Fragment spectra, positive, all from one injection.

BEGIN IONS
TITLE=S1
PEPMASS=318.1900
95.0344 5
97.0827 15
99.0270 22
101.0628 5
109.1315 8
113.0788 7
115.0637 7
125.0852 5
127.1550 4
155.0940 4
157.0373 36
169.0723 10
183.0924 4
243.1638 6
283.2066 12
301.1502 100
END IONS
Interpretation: Ion formula C15H28NO6+; adduct and structure open. A better scan would help confirm this. Retention time: 9.0 min.

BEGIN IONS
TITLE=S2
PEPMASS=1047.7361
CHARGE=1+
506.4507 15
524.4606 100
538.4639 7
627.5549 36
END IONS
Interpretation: Ion formula C52H109N2O14P2+; adduct and structure open. A better scan would help confirm this. Much of the strong signal is not assigned to this ion. Retention time: 9.1 min.

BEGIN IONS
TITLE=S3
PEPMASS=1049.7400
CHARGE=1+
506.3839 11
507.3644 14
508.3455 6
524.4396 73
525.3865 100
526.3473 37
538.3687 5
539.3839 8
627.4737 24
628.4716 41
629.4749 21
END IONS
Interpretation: Best ion formula, uncertain: C52H109N2O14P2+. What was isolated is the M+2 isotope of that ion. Retention time: 9.2 min.

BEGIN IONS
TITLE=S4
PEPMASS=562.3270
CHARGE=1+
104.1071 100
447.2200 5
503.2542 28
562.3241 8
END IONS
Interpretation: Tentatively the lipid LPC 18:0 (C26H54NO7P, [M+K]+). Retention time: 9.2 min.
Fragment ions: m/z 104.1071 C5H14NO+; m/z 503.2542 C23H45KO7P+ (C3H9N lost); m/z 562.3241 C26H54KNO7P+ (precursor)

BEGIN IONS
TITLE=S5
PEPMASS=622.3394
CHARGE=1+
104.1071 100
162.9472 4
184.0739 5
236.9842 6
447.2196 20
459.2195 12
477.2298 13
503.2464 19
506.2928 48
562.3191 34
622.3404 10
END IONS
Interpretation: Mass differences fit C2H4O2 to 562.3191. Fragments with one fitting formula: 104.1071 C5H14NO+. No formula scored well. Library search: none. Retention time: 9.2 min.

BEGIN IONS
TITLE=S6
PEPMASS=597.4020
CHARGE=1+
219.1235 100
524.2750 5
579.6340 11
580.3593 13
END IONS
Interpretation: Formula candidates: C33H57O9+, score 0.12. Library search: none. Retention time: 9.3 min.

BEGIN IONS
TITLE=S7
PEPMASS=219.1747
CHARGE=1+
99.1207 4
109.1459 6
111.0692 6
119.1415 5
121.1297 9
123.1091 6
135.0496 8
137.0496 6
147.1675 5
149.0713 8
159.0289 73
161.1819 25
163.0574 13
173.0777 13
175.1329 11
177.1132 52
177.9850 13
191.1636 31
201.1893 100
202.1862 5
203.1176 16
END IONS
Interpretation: Best ion formula, uncertain: C15H23O+. A better scan would help confirm this. Much of the strong signal is not assigned to this ion. Retention time: 9.3 min.

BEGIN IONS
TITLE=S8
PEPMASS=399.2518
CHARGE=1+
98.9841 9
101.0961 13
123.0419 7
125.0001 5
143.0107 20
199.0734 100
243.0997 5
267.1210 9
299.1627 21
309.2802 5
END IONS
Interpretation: [M+H]+ of C18H39O7P, probably Tri(butoxyethyl)phosphate, CCCCOCCOP(=O)(OCCOCCCC)OCCOCCCC. Likely class: Organic phosphoric acids and derivatives. Retention time: 9.3 min.
Fragment ions: m/z 98.9841 H4O4P+; m/z 101.0961 C6H13O+ from *CCOCCCC; m/z 125.0001 C2H6O4P+; m/z 143.0107 C2H8O5P+; m/z 199.0734 C6H16O5P+; m/z 243.0997 C8H20O6P+; m/z 299.1627 C12H28O6P+ from *OP(=O)(OCCOCCCC)OCCOCCCC
Structure candidates for C18H39O7P [M+H]+, most likely first: Tri(butoxyethyl)phosphate, CCCCOCCOP(=O)(OCCOCCCC)OCCOCCCC 0.90; not listed 0.10

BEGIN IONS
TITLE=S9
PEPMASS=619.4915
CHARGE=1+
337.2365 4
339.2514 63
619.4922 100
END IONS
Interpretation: Best ion formula, uncertain: C36H68NaO6+. Retention time: 9.4 min.
Fragment ions: m/z 339.2514 C18H36NaO4+; m/z 619.4922 C36H68NaO6+ (precursor)

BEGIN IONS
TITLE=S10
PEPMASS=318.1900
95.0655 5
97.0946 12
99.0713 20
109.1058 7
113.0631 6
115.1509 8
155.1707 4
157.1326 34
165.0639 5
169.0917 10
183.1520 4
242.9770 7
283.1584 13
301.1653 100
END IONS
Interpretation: Best ion formula, uncertain: C15H28NO6+. A better scan would help confirm this. Retention time: 9.4 min.
Fragment ions: m/z 301.1653 C15H25O6+ (NH3 lost)

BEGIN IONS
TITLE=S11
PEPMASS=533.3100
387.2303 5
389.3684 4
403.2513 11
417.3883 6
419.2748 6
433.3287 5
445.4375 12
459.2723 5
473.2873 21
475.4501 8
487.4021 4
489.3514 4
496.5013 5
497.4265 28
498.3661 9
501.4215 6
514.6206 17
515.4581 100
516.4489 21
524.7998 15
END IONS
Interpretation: Best ion formula, uncertain: C30H45O8+. A better scan would help confirm this. Much of the strong signal is not assigned to this ion. Retention time: 9.5 min.

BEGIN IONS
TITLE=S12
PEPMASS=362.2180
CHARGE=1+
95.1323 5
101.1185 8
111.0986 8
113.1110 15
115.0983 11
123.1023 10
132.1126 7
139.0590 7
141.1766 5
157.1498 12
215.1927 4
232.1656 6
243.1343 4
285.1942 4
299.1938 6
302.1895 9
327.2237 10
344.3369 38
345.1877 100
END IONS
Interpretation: Ion formula C17H32NO7+; adduct and structure open. A better scan would help confirm this. Retention time: 9.5 min.

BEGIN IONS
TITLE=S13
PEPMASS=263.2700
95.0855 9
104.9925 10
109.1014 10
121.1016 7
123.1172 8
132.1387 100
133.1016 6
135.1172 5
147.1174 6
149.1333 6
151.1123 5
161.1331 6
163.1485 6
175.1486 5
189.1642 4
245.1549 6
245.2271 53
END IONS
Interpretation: Best ion formula, uncertain: C14H35N2O2+. A better scan would help confirm this. Retention time: 9.5 min.
Fragment ions: m/z 95.0855 C7H11+; m/z 109.1014 C8H13+; m/z 121.1016 C9H13+; m/z 123.1172 C9H15+; m/z 132.1387 C7H18NO+; m/z 135.1172 C10H15+

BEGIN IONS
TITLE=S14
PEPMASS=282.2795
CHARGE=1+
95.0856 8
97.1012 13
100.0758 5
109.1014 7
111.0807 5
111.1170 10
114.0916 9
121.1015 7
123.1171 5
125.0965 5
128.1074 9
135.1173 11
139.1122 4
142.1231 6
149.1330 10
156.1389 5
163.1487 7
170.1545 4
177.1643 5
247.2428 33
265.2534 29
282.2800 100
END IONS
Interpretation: Tentatively the lipid FA 18:1 amide (C18H35NO, [M+H]+). Retention time: 9.6 min.
Fragment ions: m/z 95.0856 C7H11+; m/z 97.1012 C7H13+; m/z 100.0758 C5H10NO+; m/z 109.1014 C8H13+; m/z 111.0807 C7H11O+; m/z 111.1170 C8H15+; m/z 114.0916 C6H12NO+; m/z 121.1015 C9H13+; m/z 123.1171 C9H15+; m/z 125.0965 C8H13O+; m/z 128.1074 C7H14NO+; m/z 135.1173 C10H15+; m/z 139.1122 C9H15O+; m/z 142.1231 C8H16NO+; m/z 149.1330 C11H17+; m/z 156.1389 C9H18NO+; m/z 170.1545 C10H20NO+; m/z 247.2428 C18H31+ (H2O + NH3 lost); m/z 265.2534 C18H33O+ (NH3 lost); m/z 282.2800 C18H36NO+ (precursor)

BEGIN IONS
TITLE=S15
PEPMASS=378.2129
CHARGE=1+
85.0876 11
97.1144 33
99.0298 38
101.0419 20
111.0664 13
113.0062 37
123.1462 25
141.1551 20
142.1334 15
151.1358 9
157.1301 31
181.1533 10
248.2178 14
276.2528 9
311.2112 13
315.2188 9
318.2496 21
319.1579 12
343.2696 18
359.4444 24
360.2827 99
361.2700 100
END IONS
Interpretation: Best ion formula, uncertain: C17H32NO8+. A better scan would help confirm this. Much of the strong signal is not assigned to this ion. Retention time: 9.8 min.

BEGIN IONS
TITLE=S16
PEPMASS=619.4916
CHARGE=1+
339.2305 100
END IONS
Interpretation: Best ion formula, uncertain: C36H68NaO6+. A better scan would help confirm this. Retention time: 9.8 min.

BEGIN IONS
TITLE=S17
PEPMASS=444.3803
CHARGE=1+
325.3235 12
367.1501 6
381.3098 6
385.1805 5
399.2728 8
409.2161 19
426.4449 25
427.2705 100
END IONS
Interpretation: Best ion formula, uncertain: C24H50N3O4+. A better scan would help confirm this. Much of the strong signal is not assigned to this ion. Retention time: 9.9 min.

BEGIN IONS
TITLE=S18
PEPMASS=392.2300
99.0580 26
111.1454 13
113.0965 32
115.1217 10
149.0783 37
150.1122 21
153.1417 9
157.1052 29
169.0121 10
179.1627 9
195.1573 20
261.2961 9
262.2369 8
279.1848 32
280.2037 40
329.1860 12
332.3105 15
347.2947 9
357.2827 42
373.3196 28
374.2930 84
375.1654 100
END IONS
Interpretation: Fragments with one fitting formula: 150.1122 C6H16NO3+, 113.0965 C7H13O+. No formula scored well. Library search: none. Retention time: 9.9 min.

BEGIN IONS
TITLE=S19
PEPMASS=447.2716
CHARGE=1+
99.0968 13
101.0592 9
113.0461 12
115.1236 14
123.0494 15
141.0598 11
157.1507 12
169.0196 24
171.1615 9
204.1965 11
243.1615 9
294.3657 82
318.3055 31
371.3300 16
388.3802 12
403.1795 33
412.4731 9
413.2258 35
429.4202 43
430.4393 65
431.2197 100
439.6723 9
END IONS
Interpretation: Fragments with one fitting formula: 115.1236 C6H15N2+. No formula scored well. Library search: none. Retention time: 10.0 min.

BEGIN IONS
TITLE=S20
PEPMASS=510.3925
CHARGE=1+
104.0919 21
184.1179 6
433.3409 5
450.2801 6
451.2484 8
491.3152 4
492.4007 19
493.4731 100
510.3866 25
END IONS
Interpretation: Ion formula C26H57NO6P+; adduct and structure open. A better scan would help confirm this. Much of the strong signal is not assigned to this ion. Retention time: 10.1 min.

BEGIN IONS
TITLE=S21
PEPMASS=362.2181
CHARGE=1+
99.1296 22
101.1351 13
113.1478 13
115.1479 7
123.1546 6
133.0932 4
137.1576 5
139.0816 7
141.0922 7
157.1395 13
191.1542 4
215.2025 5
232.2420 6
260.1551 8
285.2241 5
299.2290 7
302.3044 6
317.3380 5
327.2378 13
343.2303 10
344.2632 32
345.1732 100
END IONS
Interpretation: Ion formula C17H32NO7+; adduct and structure open. A better scan would help confirm this. Much of the strong signal is not assigned to this ion. Retention time: 10.1 min.

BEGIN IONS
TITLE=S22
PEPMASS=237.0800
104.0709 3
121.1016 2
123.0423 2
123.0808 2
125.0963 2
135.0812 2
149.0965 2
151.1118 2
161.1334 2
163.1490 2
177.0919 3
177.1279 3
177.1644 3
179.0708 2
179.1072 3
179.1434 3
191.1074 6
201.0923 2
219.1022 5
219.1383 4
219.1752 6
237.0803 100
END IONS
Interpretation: Fragments with one fitting formula: 149.0965 C10H13O+, 135.0812 C9H11O+, 125.0963 C8H13O+, 123.0808 C8H11O+, 121.1016 C9H13+. No formula scored well. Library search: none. Retention time: 10.2 min.

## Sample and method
Organism or sample type: Homo sapiens
Acquired on: LTQ Velos ETD
Material: blood plasma
Method: LC-MS/MS lipidomics, positive mode
Study: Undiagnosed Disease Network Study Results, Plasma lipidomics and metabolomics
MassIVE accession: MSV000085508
